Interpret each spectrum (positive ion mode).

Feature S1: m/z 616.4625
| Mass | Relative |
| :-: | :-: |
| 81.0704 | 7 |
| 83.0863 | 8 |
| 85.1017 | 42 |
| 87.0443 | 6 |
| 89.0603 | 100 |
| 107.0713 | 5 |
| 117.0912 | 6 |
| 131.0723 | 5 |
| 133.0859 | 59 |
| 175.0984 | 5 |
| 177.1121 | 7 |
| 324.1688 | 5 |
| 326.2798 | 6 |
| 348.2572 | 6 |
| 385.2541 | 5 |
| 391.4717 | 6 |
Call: [M+NH4]+ of C30H62O11; a weak lead is CCCCCCCCCCOCCOCCOCCOCCOCCOCCOCCOCCOCCOCCO or something close to it. (p = 0.52). Retention 20.3 min.
Peaks: 81.0704 C6H9+; 83.0863 C6H11+; 85.1017 C6H13+; 87.0443 C4H7O2+; 89.0603 C4H9O2+; 107.0713 C4H11O3+; 117.0912 C6H13O2+; 133.0859 C6H13O3+; 177.1121 C8H17O4+
Structure candidates for C30H62O11 [M+NH4]+, most likely first: CCCCCCCCCCOCCOCCOCCOCCOCCOCCOCCOCCOCCOCCO: 36%; other: 64%

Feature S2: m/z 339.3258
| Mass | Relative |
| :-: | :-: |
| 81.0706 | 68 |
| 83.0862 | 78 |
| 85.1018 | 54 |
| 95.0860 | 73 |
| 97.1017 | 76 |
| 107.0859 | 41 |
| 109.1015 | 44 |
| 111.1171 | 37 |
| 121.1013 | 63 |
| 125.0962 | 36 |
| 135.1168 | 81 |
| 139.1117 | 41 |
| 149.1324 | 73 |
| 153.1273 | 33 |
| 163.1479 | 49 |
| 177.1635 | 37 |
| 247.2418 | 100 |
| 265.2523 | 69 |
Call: Composition C22H43O2+; not identified further. Class: Fatty Acyls. (p = 1.00). Retention 20.3 min.
Peaks: 81.0706 C6H9+; 83.0862 C6H11+; 85.1018 C6H13+; 95.0860 C7H11+; 97.1017 C7H13+; 107.0859 C8H11+; 109.1015 C8H13+; 111.1171 C8H15+; 121.1013 C9H13+; 125.0962 C8H13O+; 135.1168 C10H15+; 139.1117 C9H15O+; 149.1324 C11H17+ (C11H26O2 lost); 153.1273 C10H17O+ (C12H26O lost); 163.1479 C12H19+ (C10H24O2 lost); 177.1635 C13H21+ (C9H22O2 lost)

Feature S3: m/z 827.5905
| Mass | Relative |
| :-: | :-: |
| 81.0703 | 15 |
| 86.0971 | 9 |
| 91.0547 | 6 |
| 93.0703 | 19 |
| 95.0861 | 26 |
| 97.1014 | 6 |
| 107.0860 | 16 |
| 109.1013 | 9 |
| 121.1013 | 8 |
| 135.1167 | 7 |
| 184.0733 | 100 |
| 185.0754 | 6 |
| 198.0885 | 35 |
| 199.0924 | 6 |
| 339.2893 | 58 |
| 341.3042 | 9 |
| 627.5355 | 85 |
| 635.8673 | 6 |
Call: Best ion formula, uncertain: C45H84N2O9P+. Retention 20.3 min.
Peaks: 81.0703 C6H9+; 86.0971 C5H12N+; 91.0547 C7H7+; 93.0703 C7H9+; 95.0861 C7H11+; 97.1014 C7H13+; 107.0860 C8H11+; 109.1013 C8H13+; 121.1013 C9H13+; 135.1167 C10H15+; 184.0733 C5H15NO4P+; 198.0885 C10H14O4+•; 627.5355 C41H71O4+

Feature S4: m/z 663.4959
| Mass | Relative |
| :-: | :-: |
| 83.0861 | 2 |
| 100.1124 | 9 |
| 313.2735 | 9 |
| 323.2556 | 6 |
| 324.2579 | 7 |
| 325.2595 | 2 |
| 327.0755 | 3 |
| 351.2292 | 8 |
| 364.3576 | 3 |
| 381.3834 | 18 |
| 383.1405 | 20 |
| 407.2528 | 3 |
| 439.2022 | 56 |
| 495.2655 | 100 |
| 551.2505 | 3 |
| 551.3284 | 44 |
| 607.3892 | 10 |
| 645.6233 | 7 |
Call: Composition C41H68NaO5+; not identified further. This ion alone may not settle the call. Much of the strong signal is not assigned to this ion. Retention 20.4 min.

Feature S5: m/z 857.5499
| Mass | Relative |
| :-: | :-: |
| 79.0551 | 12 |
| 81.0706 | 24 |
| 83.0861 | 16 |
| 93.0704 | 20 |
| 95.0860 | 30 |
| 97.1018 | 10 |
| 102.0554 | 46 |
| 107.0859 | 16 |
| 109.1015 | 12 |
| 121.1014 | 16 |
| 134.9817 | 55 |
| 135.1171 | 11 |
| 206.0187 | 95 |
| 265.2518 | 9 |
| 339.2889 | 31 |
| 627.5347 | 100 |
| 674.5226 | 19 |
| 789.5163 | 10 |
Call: By mass alone: 135.1171 C10H15+, 121.1014 C9H13+, 109.1015 C8H13+, 107.0859 C8H11+, 102.0554 C4H8NO2+, 97.1018 C7H13+, 95.0860 C7H11+, 93.0704 C7H9+, 83.0861 C6H11+, 81.0706 C6H9+, 79.0551 C6H7+. Retention 20.4 min.

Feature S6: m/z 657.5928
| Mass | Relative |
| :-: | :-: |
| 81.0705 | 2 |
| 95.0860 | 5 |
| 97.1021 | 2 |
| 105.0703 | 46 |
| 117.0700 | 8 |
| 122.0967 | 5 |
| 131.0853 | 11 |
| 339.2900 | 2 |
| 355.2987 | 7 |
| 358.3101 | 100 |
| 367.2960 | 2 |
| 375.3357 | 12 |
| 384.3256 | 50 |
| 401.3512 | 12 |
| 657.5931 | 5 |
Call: Best ion formula, uncertain: C42H77N2O3+. Retention 20.5 min.

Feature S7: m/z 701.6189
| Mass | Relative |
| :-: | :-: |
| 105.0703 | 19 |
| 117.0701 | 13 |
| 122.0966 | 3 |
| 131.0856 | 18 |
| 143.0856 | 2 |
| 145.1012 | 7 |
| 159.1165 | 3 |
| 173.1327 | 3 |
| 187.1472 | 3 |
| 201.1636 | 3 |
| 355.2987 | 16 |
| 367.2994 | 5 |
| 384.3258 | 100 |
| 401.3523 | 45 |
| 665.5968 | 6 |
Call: Best ion formula, uncertain: C44H81N2O4+. (p = 0.67). Retention 20.5 min.
Peaks: 105.0703 C8H9+; 117.0701 C9H9+; 131.0856 C10H11+; 145.1012 C11H13+
Structure candidates for C44H80N2O4 [M+H]+, most likely first: CCCCCCC(O)CCCCCCCCCCC(=O)NCc1cccc(CNC(=O)CCCCCCCCCCC(O)CCCCCC)c1: 42%; other: 58%

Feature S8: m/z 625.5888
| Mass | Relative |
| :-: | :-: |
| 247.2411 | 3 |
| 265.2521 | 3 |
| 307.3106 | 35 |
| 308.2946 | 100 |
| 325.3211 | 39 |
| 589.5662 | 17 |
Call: Composition C38H77N2O4+; not identified further. Retention 20.5 min.

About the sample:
Organism: Homo sapiens
MS platform: Exactive (Thermo Scientific)
Preparation in this study: Lipids extracted from cells, resuspended in chloroform/methanol 2:1; Ultimate 3000 UHPLC, Accucore C18 reverse phase column, Q Exactive Orbitrap, positive ESI, m/z 250-1800.
Run details: strain: HepG2; extract: chloroform/methanol; treatment: untreated control; material: hepatoma cells
Study: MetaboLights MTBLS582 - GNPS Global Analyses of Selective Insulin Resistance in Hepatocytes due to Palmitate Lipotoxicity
Keywords: Homo sapiens
Accession: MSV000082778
